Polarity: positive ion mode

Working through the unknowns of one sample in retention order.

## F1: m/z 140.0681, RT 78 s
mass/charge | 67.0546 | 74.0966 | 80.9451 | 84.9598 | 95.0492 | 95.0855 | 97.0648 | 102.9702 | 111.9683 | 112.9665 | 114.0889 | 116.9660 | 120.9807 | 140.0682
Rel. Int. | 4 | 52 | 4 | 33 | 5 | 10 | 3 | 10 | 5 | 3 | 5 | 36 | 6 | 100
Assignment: Ion formula C5H11NNaO2+; adduct and structure open. Possibly formed in the source. Some main peaks are unassigned, so the spectrum may be mixed.

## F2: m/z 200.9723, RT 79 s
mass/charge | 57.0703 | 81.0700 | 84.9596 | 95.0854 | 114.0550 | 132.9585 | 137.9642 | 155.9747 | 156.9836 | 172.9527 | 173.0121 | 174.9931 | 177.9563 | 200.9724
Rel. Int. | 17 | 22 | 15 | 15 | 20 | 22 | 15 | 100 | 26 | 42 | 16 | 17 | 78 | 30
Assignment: Reads as inorganic or metal-containing ion. Estimated probability 0.80.

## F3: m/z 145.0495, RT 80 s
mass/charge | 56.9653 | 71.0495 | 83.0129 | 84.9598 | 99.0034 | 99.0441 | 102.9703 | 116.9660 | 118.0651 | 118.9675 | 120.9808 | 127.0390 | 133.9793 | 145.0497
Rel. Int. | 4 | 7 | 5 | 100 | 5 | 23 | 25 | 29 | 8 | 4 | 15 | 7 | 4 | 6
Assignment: Ion formula probably C6H9O4+. Some main peaks are unassigned, so the spectrum may be mixed.

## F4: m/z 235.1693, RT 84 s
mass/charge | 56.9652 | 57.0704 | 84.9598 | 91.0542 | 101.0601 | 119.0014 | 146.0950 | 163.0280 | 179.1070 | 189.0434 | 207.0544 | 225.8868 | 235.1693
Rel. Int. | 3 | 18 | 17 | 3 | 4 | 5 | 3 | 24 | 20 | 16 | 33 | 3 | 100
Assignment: Ion formula probably C15H23O2+.

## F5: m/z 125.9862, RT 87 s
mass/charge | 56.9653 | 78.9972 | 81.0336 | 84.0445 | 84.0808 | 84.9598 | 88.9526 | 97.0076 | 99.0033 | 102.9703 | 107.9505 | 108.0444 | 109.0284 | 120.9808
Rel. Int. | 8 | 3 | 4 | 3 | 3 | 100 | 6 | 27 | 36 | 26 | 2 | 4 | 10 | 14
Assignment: Probably not a sample metabolite as such: calcium adduct ion, CaC3H4NO2+. Estimated probability 0.65.

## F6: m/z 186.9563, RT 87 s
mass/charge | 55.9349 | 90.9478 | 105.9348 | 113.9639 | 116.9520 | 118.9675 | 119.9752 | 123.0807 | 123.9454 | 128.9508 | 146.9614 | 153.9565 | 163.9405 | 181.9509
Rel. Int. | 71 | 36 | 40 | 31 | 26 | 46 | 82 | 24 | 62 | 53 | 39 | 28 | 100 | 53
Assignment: Reads as inorganic or metal-containing ion. Estimated probability 0.80.

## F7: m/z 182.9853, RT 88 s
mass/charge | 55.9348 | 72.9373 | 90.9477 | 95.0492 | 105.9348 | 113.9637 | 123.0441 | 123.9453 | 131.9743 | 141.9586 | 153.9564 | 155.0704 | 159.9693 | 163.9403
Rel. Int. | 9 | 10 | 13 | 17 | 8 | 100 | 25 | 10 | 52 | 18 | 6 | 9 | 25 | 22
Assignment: Probably not a sample metabolite as such: iron adduct ion, FeC5H7N2O2+. Estimated probability 0.88.

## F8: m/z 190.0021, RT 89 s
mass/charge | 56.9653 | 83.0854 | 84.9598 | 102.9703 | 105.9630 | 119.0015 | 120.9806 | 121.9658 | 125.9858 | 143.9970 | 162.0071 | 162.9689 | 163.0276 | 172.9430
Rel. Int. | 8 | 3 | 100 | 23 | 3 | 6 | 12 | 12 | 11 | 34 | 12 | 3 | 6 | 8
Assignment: Reads as inorganic or metal-containing ion. Estimated probability 0.80.

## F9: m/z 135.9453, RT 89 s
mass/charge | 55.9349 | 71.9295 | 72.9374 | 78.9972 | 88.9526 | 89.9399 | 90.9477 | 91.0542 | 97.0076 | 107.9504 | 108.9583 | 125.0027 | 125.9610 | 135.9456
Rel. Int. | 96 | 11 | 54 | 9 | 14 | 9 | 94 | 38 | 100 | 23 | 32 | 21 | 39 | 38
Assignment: Reads as inorganic or metal-containing ion. Estimated probability 0.80.

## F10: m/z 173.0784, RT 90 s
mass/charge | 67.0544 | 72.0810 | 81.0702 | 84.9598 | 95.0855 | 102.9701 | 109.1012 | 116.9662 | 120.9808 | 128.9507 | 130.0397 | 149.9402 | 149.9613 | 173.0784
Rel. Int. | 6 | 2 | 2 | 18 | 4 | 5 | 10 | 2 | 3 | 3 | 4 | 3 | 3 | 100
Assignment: Ion formula C6H14NaO4+; adduct and structure open. Another ion of the same compound would help confirm this.

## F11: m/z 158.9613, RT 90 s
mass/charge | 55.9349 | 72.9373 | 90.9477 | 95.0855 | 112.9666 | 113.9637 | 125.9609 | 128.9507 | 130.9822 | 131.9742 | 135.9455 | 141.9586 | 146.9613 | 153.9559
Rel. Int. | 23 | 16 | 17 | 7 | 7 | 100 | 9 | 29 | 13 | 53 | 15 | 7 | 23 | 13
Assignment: Reads as inorganic or metal-containing ion. Estimated probability 0.80.

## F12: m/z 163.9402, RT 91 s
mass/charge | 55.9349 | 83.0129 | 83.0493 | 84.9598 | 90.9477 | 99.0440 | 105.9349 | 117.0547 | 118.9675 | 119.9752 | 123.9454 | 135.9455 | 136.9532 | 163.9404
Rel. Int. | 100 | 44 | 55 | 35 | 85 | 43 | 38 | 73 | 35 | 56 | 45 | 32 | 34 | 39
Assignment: Probably not a sample metabolite as such: iron adduct ion, FeC2H4O5+. Estimated probability 0.93.

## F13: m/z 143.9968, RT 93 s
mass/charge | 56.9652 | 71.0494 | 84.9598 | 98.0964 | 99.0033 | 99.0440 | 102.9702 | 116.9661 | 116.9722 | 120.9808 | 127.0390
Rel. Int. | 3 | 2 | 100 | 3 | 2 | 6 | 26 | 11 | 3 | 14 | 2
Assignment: Probably not a sample metabolite as such: calcium adduct ion, CaC4H5N2Na+. Estimated probability 0.80.

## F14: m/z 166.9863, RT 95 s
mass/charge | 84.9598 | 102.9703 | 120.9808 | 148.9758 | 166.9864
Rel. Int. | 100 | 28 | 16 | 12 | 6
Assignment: Reads as inorganic or metal-containing ion. Estimated probability 0.80.

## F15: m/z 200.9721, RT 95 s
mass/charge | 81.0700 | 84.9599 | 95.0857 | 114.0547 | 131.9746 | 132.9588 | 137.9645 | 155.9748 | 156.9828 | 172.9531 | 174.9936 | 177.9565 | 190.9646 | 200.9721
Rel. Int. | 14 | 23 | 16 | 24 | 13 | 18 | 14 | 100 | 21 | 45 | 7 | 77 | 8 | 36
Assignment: Probably not a sample metabolite as such: iron adduct ion, FeC5H7NO4+. A better scan would help confirm this. Estimated probability 0.95.

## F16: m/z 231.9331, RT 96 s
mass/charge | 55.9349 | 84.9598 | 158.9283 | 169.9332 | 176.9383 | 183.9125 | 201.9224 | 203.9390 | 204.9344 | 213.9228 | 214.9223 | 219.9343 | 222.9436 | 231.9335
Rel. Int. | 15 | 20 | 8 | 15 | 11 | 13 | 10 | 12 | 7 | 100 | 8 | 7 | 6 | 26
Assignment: Reads as inorganic or metal-containing ion. Estimated probability 0.80.

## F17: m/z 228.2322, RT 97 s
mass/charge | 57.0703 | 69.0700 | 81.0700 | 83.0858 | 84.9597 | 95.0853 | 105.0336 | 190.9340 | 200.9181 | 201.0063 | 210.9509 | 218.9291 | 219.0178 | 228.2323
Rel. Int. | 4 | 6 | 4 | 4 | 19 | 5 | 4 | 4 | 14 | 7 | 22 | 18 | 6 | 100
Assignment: Reads as inorganic or metal-containing ion. A better scan would help confirm this. Estimated probability 0.78.

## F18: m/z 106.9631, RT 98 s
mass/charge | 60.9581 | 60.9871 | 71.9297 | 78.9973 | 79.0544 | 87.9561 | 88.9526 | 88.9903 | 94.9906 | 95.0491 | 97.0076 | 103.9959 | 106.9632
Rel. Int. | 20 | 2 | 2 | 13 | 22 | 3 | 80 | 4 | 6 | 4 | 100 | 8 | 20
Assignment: Precursor loses H2O to 88.9526, CH2O2 to 60.9581.

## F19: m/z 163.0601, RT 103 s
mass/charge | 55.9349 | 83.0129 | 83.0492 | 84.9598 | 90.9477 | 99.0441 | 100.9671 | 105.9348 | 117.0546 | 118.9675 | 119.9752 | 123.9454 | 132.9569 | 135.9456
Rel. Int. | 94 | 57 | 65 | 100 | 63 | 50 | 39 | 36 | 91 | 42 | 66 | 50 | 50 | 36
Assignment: Ion formula C6H11O5+; adduct and structure open. Some main peaks are unassigned, so the spectrum may be mixed.

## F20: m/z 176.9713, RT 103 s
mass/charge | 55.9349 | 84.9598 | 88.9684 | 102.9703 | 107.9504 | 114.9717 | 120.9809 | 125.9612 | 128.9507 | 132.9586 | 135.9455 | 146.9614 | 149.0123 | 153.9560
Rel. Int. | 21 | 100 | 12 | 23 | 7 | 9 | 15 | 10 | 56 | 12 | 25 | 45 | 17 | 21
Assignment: Reads as inorganic or metal-containing ion. Estimated probability 0.80.

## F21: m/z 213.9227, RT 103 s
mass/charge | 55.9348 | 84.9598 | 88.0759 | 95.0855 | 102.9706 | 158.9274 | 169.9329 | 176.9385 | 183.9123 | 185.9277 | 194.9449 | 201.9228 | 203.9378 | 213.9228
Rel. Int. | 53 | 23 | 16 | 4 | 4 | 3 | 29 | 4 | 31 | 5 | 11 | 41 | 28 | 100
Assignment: Reads as inorganic or metal-containing ion. Estimated probability 0.80.

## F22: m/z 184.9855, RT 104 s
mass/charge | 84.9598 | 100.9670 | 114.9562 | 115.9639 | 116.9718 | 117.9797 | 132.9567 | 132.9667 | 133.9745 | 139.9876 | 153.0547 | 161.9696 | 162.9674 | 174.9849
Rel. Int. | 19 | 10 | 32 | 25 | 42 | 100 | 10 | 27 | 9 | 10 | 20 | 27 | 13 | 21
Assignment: Reads as inorganic or metal-containing ion. Estimated probability 0.80.

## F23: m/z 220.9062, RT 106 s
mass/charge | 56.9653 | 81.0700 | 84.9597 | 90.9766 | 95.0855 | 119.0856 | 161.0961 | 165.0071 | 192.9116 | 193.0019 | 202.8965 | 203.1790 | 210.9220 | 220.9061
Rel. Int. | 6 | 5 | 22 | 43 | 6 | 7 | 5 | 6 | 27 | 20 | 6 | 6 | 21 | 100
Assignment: Precursor loses H2O to 202.8965, CO to 192.9116.

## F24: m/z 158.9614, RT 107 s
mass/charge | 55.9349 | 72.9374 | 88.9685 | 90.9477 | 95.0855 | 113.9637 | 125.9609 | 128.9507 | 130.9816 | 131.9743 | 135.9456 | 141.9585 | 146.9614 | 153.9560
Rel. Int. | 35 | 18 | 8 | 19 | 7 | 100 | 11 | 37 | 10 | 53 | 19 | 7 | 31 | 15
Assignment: Reads as inorganic or metal-containing ion. Estimated probability 0.80.

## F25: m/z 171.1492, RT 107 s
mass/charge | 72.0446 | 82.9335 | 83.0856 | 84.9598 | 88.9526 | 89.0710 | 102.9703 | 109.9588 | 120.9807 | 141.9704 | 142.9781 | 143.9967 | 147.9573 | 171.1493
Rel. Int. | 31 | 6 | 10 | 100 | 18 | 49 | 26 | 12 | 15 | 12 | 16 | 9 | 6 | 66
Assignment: Ion formula probably C9H19N2O+. Some main peaks are unassigned, so the spectrum may be mixed.

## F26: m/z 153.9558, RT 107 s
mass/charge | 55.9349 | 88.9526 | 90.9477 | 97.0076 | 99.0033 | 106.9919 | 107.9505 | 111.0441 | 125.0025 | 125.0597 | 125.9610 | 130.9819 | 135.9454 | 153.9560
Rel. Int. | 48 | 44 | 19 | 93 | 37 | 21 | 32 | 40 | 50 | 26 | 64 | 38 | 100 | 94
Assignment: Reads as inorganic or metal-containing ion. Estimated probability 0.80.

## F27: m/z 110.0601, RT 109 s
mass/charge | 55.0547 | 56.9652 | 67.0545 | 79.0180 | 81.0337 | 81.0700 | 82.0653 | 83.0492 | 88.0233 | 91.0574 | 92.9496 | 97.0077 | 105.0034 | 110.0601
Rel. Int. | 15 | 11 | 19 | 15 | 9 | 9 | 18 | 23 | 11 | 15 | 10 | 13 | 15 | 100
ann | C4H7+ | - | C5H7+ | C5H3O+ | C5H5O+ | - | C5H8N+ | C5H7O+ | - | - | - | - | - | C6H8NO+ precursor
Assignment: Likely formula C6H7NO ([M+H]+, ion C6H8NO+). Estimated probability 0.77.

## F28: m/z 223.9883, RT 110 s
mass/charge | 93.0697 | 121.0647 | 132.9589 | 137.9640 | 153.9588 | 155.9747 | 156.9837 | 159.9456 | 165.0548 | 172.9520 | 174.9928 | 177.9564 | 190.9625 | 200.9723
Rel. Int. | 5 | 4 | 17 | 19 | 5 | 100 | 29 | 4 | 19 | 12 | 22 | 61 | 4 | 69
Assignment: Reads as inorganic or metal-containing ion. Estimated probability 0.80.

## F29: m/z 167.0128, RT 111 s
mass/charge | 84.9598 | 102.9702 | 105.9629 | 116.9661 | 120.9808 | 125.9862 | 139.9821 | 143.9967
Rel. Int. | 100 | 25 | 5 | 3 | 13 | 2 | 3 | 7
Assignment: Reads as inorganic or metal-containing ion. Estimated probability 0.80.
